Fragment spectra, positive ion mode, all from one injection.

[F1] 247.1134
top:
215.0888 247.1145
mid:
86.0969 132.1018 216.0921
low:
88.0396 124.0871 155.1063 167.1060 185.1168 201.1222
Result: Low-mass fragments fit 86.0969 C5H12N+. Observed at 0.8 min.

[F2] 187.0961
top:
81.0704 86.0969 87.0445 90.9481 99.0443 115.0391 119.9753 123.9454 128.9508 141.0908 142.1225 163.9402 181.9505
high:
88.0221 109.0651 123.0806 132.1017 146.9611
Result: Losses from the precursor: CH2O2 to 141.0908, CH2O2 + H2O to 123.0806. Low-mass fragments fit 141.0908 C8H13O2+, 123.0806 C8H11O+, 115.0391 C5H7O3+, 109.0651 C7H9O+, 99.0443 C5H7O2+, 87.0445 C4H7O2+, 81.0704 C6H9+. Observed at 0.6 min.

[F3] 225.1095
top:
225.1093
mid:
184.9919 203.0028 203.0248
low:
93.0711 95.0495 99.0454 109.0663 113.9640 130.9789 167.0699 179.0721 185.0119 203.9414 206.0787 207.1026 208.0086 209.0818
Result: Best ion formula, uncertain: C10H18NaO4+. Observed at 0.8 min.

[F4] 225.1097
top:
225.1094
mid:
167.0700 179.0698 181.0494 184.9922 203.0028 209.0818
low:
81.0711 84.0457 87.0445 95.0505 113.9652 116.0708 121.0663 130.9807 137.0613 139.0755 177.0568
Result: Best ion formula, uncertain: C10H18NaO4+. This scan alone may not settle the call. Observed at 0.7 min.

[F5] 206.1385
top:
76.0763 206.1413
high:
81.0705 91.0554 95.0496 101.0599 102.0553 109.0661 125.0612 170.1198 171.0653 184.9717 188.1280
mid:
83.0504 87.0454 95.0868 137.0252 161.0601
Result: Losses from the precursor: H2O to 188.1280. Low-mass fragments fit 102.0553 C4H8NO2+, 101.0599 C5H9O2+, 76.0763 C3H10NO+. Observed at 0.7 min.

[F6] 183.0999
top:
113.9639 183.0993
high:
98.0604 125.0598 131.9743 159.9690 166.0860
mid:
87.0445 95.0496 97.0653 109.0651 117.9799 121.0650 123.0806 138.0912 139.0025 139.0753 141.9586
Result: The ion is C6H11N6O+. Much of the strong signal is not assigned to this ion. Observed at 0.8 min.

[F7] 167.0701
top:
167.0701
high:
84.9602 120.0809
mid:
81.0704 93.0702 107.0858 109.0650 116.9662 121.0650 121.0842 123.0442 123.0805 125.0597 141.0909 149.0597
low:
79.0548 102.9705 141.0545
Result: Losses from the precursor: C2H2O to 125.0597, CO2 to 123.0805, CH2O2 to 121.0650, C3H2O3 to 81.0704. Low-mass fragments fit 141.0545 C7H9O3+, 125.0597 C7H9O2+, 123.0805 C8H11O+, 123.0442 C7H7O2+, 121.0650 C8H9O+, 109.0650 C7H9O+, 107.0858 C8H11+, 93.0702 C7H9+, 81.0704 C6H9+, 79.0548 C6H7+. Observed at 0.8 min.

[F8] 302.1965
top:
302.1957 [C15H28NO5+ (precursor)]
high:
102.0916 [C5H12NO+] 151.0390 [C8H7O3+] 202.1072 [C9H16NO4+]
mid:
86.0977 99.0454 109.0287 [C6H5O2+] 116.0709 [C5H10NO2+] 123.0441 [C7H7O2+] 123.1170 [C9H15+] 127.0405 137.0611 139.0404 141.0556 [C7H9O3+] 143.9885 147.0455 162.0780 203.0526
Result: Tentatively CC1(C)CC(OC(=O)CCC(=O)O)CC(C)(C)N1CCO (C15H27NO5, [M+H]+). This scan alone may not settle the call. Observed at 0.6 min.
Chance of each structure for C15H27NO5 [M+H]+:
CC1(C)CC(OC(=O)CCC(=O)O)CC(C)(C)N1CCO: 56%
other: 44%

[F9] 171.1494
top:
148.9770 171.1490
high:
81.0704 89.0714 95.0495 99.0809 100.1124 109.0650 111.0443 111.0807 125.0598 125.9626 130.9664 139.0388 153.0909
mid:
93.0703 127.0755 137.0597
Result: Best ion formula, uncertain: C9H19N2O+. This scan alone may not settle the call. Much of the strong signal is not assigned to this ion. Observed at 0.7 min.

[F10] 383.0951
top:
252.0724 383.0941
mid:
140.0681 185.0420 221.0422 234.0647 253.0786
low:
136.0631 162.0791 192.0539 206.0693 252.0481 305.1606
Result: Best ion formula, uncertain: C15H20NaO10+. Observed at 0.7 min.

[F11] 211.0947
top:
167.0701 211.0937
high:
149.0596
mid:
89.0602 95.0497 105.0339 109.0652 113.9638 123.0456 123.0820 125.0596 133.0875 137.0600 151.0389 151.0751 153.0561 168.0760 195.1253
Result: Best ion formula, uncertain: C9H16NaO4+. This spectrum alone may not be enough to confirm it. Observed at 0.8 min.

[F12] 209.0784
top:
167.0702 [C9H11O3+] 209.0783 [C9H14NaO4+ (precursor)]
high:
149.0596 [C9H9O2+] 187.0302
mid:
87.0453 91.0555 93.0712 95.0504 105.0337 [C7H5O+] 109.0662 121.0650 [C8H9O+] 149.0977 151.0750 [C9H11O2+] 181.0881 187.0469 203.9380 205.0403 205.0587
Result: Ion C9H14NaO4+, likely [M+Na]+ of C9H14O4; structure open. This scan alone may not settle the call. Observed at 0.9 min.

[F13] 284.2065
top:
89.0602 [C4H9O2+] 133.0859 239.1486 [C10H23O6+]
mid:
151.0963 [C6H15O4+] 177.1119 240.1520
low:
90.0635 134.0892 195.1223
Result: Tentatively 3,6,9,12,15-Pentaoxaheptadecan-1-ol, CCOCCOCCOCCOCCOCCO (C12H26O6, [M+NH4]+). Class: Organooxygen compounds. Observed at 0.8 min.
Chance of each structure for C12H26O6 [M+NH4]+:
3,6,9,12,15-Pentaoxaheptadecan-1-ol, CCOCCOCCOCCOCCOCCO: 55%
other: 45%

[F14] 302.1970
top:
102.0917 [C5H12NO+] 151.0388 [C8H7O3+] 302.1960 [C15H28NO5+ (precursor)]
high:
123.0443 [C7H7O2+] 123.1184 139.0387 [C7H7O3+]
mid:
86.0970 [C5H12N+] 116.0722 137.0612 141.0542 [C7H9O3+] 147.0439 [C9H7O2+] 165.0547 [C9H9O3+] 181.0498 193.0520 200.1031 202.1071 [C9H16NO4+] 203.0551 257.9777
Result: Tentatively CC1(C)CC(OC(=O)CCC(=O)O)CC(C)(C)N1CCO (C15H27NO5, [M+H]+). This scan alone may not settle the call. Observed at 0.7 min.
Chance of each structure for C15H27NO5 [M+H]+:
CC1(C)CC(OC(=O)CCC(=O)O)CC(C)(C)N1CCO: 60%
other: 40%

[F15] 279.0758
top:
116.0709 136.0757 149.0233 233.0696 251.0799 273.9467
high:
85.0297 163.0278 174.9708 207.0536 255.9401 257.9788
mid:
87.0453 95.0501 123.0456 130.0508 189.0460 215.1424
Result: Best ion formula, uncertain: C16H11N2O3+. This spectrum alone may not be enough to confirm it. Observed at 0.7 min.

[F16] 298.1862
top:
87.0446 [C4H7O2+] 103.0393 [C4H7O3+] 253.1277 [C10H21O7+]
high:
89.0601 [C4H9O2+] 131.0703 [C6H11O3+] 133.0859 207.1222 [C9H19O5+] 235.1176 [C10H19O6+]
mid:
85.0296 116.0716 121.0875 147.0666 167.0715 215.0022 219.1250 254.1356 275.0248 281.1390
Result: Best ion formula, uncertain: C12H28NO7+. Observed at 0.7 min.

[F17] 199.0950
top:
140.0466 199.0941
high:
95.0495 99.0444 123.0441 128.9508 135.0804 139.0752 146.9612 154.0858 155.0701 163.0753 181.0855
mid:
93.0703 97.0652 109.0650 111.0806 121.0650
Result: Losses from the precursor: H2O to 181.0855, 2 H2O to 163.0753, C2H4O2 to 139.0752. Low-mass fragments fit 155.0701 C8H11O3+, 135.0804 C9H11O+, 123.0441 C7H7O2+, 121.0650 C8H9O+, 111.0806 C7H11O+, 109.0650 C7H9O+, 99.0444 C5H7O2+, 97.0652 C6H9O+, 95.0495 C6H7O+, 93.0703 C7H9+. Observed at 0.7 min.

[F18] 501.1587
top:
501.1581 [C20H30NaO13+ (precursor)]
mid:
137.0595 [C8H9O2+] 140.0700 317.0844 [C11H18NaO9+] 369.1221
low:
150.8619 152.8076 207.0638 [C9H12NaO4+] 293.1064 318.0906 456.7459
Result: [M+Na]+ of C20H30O13; a weak lead is COc1cc(OC)c(OC2OC(COC3OCC(O)(CO)C3O)C(O)C(O)C2O)c(OC)c1 or something close to it. Class: Organooxygen compounds. Observed at 0.8 min.

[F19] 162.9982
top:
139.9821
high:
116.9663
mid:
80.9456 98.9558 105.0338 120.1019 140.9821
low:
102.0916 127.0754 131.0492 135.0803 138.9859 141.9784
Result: Reads as inorganic or metal-containing ion. Observed at 0.7 min.

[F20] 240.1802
top:
195.1225 [C8H19O5+]
high:
89.0601 [C4H9O2+] 133.0858
mid:
177.1118 [C8H17O4+] 196.1259
low:
107.0705 [C4H11O3+ (*OCCOCCO)] 151.0963 [C6H15O4+ (*OCCOCCOCCO)]
Result: Likely 3,6,9,12-Tetraoxatetradecan-1-ol, CCOCCOCCOCCOCCO (C10H22O5, [M+NH4]+). Class: Organooxygen compounds. Observed at 0.6 min.
Chance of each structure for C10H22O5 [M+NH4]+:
3,6,9,12-Tetraoxatetradecan-1-ol, CCOCCOCCOCCOCCO: 73%
other: 27%

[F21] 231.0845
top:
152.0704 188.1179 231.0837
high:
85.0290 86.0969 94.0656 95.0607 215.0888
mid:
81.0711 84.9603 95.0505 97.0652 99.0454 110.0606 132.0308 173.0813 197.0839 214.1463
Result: Low-mass fragments fit 152.0704 C8H10NO2+, 110.0606 C6H8NO+, 95.0607 C5H7N2+, 94.0656 C6H8N+. Observed at 0.7 min.

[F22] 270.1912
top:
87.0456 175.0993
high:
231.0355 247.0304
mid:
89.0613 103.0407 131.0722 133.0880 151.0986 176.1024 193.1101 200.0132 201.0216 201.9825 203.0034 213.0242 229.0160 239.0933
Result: Best ion formula, uncertain: C11H28NO6+. This scan alone may not settle the call. Much of the strong signal is not assigned to this ion. Observed at 0.7 min.

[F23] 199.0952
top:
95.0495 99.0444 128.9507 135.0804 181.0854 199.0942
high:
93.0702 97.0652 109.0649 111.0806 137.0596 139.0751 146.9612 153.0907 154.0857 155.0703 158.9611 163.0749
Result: Losses from the precursor: H2O to 181.0854, CH2O2 to 153.0907, C2H4O2 to 139.0751, CH2O2 + H2O to 135.0804. Low-mass fragments fit 155.0703 C8H11O3+, 135.0804 C9H11O+, 111.0806 C7H11O+, 109.0649 C7H9O+, 99.0444 C5H7O2+, 97.0652 C6H9O+, 95.0495 C6H7O+, 93.0702 C7H9+. Observed at 0.6 min.

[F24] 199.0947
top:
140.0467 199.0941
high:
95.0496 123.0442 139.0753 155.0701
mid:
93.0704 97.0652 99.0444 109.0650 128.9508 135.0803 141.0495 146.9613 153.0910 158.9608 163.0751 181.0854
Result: Losses from the precursor: H2O to 181.0854. Low-mass fragments fit 155.0701 C8H11O3+, 135.0803 C9H11O+, 123.0442 C7H7O2+. Observed at 0.8 min.

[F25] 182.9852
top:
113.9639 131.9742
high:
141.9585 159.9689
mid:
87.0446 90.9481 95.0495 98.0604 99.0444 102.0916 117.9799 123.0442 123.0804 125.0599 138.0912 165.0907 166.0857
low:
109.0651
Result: Likely iron adduct ion: FeC5H7N2O2+. This scan alone may not settle the call. Observed at 0.7 min.

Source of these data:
Source given for the study: environmental samples
MS platform: Q Exactive
Study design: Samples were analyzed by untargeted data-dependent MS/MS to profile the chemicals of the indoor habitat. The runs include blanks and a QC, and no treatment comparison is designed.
Run details: material: surface swab; setting: roommates apartment; extract: 50% ethanol swab
Study: MS Human Habitat Group 4
Keywords: Room, floor, furniture, environment
